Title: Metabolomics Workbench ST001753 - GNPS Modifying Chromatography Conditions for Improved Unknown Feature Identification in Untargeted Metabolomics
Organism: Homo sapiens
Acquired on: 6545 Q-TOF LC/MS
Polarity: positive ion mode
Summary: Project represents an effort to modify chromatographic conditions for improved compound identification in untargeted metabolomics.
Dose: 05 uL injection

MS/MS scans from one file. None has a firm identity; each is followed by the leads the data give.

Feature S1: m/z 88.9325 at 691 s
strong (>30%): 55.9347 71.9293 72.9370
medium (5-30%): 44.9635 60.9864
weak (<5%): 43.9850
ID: Reads as inorganic or metal-containing ion. Confidence 0.80.

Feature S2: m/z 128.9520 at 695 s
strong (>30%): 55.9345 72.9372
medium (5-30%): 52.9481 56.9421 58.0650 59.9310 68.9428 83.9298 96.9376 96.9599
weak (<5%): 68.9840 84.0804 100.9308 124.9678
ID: Reads as inorganic or metal-containing ion. Confidence 0.80.

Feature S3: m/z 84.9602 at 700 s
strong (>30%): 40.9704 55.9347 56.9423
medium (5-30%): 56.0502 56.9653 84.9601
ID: Reads as inorganic or metal-containing ion. Confidence 0.80.

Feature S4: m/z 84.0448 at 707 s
strong (>30%): 41.0390 [C3H5+] 56.0497 [C3H6N+]
medium (5-30%): 55.0177 [C3H3O+] 55.9347 55.9448 84.0441 [C4H6NO+ (precursor)]
weak (<5%): 51.9403 54.9381 66.0338
ID: Ion C4H6NO+, likely [M+H]+ of C4H5NO; structure open. Confidence 0.76.
Candidates for C4H5NO [M+H]+, with the chance of each: 1H-pyrrol-2-ol, Oc1ccc[nH]1: 0.07; 3-methylideneazetidin-2-one, C=C1CNC1=O: 0.05; allyl isocyanate, C=CCN=C=O: 0.04; none of these: 0.84

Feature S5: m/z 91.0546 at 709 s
strong (>30%): 65.0386 [C5H5+] 91.0543 [C7H7+ (precursor)]
medium (5-30%): 41.0393 [C3H5+] 45.9800 49.9877 62.9819 72.9369 81.9365
weak (<5%): 42.0419 51.0230 63.0215
ID: Tentative composition C7H7+. The call may need more than this one scan. Confidence 0.83.

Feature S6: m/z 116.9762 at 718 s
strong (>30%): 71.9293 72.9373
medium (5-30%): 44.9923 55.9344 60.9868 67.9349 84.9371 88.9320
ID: Reads as inorganic or metal-containing ion. Confidence 0.80.

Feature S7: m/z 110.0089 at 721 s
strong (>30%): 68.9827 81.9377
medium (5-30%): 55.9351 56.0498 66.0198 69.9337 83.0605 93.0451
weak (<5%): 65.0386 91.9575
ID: Reads as inorganic or metal-containing ion. Confidence 0.80.

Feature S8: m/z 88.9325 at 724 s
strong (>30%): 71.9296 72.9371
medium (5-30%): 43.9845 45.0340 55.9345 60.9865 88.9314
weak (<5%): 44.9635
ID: Reads as inorganic or metal-containing ion. Confidence 0.80.

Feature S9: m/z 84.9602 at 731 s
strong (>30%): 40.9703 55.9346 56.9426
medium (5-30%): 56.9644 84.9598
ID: Reads as inorganic or metal-containing ion. Confidence 0.80.

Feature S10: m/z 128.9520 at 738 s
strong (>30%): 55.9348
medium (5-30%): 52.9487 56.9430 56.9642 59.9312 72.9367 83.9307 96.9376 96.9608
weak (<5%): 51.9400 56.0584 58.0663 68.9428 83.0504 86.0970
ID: Reads as inorganic or metal-containing ion. Confidence 0.80.

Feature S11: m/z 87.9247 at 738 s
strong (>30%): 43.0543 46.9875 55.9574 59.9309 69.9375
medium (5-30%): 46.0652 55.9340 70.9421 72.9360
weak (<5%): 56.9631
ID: Reads as inorganic or metal-containing ion. Confidence 0.80.

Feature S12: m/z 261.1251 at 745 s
strong (>30%): 116.0702 [C5H10NO2+] 130.0654 [C9H8N+] 158.0595 [C10H8NO+] 175.0860 [C10H11N2O+] 215.1176 [C13H15N2O+] 261.1256 [C14H17N2O3+ (precursor)]
medium (5-30%): 58.0662 70.0648 [C4H8N+] 82.0286 [C4H4NO+] 84.0802 [C5H10N+] 128.0698 [C6H10NO2+] 132.0451 [C8H6NO+] 146.0589 [C9H8NO+] 186.0567 204.0658 [C11H10NO3+] 217.8228 229.0722 243.0656
weak (<5%): 82.0639 96.9618 98.0575 98.0934 108.9597 157.0737 159.0544 [C9H7N2O+] 180.0823 186.9521 210.9196
ID: Ion C14H17N2O3+, likely [M+H]+ of C14H16N2O3; structure open. Class: Carboxylic acids and derivatives. Confidence 0.87.
Candidates for C14H16N2O3 [M+H]+, with the chance of each: CC1(C)NC(C(=O)O)CC12C(O)=Nc1ccccc12 (in silico): 0.13; CCC1NC(C(=O)O)CC12C(=O)Nc1ccccc12 (in silico): 0.05; none of these: 0.82

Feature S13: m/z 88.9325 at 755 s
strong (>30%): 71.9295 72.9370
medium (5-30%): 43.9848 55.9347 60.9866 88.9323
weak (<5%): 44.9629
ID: Reads as inorganic or metal-containing ion. Confidence 0.80.

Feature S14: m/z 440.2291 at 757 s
strong (>30%): 58.0659 [C3H8N+] 422.2095 440.2292 [C22H34NO8+ (precursor)]
medium (5-30%): 99.9890 159.0917 180.0644 [C9H10NO3+] 236.0960 264.1418 308.9777 310.7912 311.9413 374.1413
weak (<5%): 233.1087 268.9665 279.8277 321.9077 351.1751 366.1051 380.1380
ID: Tentative composition C22H34NO8+. Confidence 0.62.
Candidates for C22H33NO8 [M+H]+, with the chance of each: CN(C)CC(c1ccc(OC2OC(C(=O)O)C(O)C(O)C2O)cc1)C1(O)CCCCC1: 0.21; COC(=O)C1OC(Oc2cccc(C3(O)CCCCC3CN(C)C)c2)C(O)C(O)C1O (in silico): 0.04; none of these: 0.75

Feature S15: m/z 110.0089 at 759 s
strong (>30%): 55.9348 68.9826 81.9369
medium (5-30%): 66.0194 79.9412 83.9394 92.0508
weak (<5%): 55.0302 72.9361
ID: Reads as inorganic or metal-containing ion. Confidence 0.80.

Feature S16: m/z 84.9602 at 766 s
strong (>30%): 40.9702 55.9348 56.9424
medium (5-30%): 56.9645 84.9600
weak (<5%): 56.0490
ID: Reads as inorganic or metal-containing ion. Confidence 0.80.
